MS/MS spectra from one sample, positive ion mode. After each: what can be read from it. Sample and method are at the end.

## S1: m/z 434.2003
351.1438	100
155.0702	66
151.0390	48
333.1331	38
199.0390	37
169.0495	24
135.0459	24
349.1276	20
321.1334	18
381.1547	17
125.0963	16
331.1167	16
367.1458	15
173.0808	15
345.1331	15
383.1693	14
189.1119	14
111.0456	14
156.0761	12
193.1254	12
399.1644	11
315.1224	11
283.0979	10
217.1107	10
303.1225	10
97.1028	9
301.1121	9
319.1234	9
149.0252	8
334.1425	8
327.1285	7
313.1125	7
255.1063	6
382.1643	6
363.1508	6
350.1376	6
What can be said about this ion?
Tentative composition C19H32NO10+. Another ion of the same compound would help confirm this. RT = 3.3 min.
Annotated peaks: 125.0963 C8H13O+; 151.0390 C8H7O3+; 155.0702 C8H11O3+; 169.0495 C8H9O4+; 173.0808 C8H13O4+; 189.1119 C9H17O4+; 199.0390 C12H7O3+; 217.1107 C13H15NO2+•; 303.1225 C17H19O5+; 313.1125 C11H21O10+; 315.1224 C18H19O5+; 321.1334 C17H21O6+; 327.1285 C12H23O10+; 333.1331 C18H21O6+; 345.1331 C19H21O6+; 349.1276 C18H21O7+; 351.1438 C18H23O7+; 381.1547 C19H25O8+; 399.1644 C19H27O9+

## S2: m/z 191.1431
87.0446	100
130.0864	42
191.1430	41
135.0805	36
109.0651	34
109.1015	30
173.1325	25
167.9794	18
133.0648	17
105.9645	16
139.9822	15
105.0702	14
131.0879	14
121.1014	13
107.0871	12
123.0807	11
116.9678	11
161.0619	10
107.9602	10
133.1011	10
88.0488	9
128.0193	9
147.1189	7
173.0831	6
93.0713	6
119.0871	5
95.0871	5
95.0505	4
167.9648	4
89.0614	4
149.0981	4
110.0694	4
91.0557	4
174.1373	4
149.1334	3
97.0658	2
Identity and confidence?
Ion formula C13H19O+; adduct and structure open. A better scan would help confirm this. RT = 3.3 min

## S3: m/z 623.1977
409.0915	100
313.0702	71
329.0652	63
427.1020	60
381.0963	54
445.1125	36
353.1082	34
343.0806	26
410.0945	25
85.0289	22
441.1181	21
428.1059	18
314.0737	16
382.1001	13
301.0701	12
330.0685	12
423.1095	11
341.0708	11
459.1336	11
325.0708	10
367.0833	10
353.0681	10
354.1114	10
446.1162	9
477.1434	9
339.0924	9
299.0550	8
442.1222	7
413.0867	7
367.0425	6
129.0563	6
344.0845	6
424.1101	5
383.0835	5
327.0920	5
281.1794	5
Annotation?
Ion C29H35O15+, likely [M+H]+ of C29H34O15; structure open. RT = 3.3 min.
Annotated peaks: 85.0289 C4H5O2+; 299.0550 C16H11O6+; 301.0701 C16H13O6+; 313.0702 C17H13O6+; 325.0708 C18H13O6+; 327.0920 C11H19O11+; 329.0652 C17H13O7+; 339.0924 C12H19O11+; 341.0708 C11H17O12+; 343.0806 C18H15O7+; 353.1082 C13H21O11+; 367.0833 C20H15O7+; 381.0963 C21H17O7+; 383.0835 C13H19O13+; 413.0867 C21H17O9+; 427.1020 C22H19O9+; 441.1181 C23H21O9+; 445.1125 C22H21O10+; 459.1336 C16H27O15+

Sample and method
Organism: Zea mays
Acquired on: Q-Exactive
Method: Q-Exactive LC-MS/MS
Health: healthy
Project: 3D-Maize I
MassIVE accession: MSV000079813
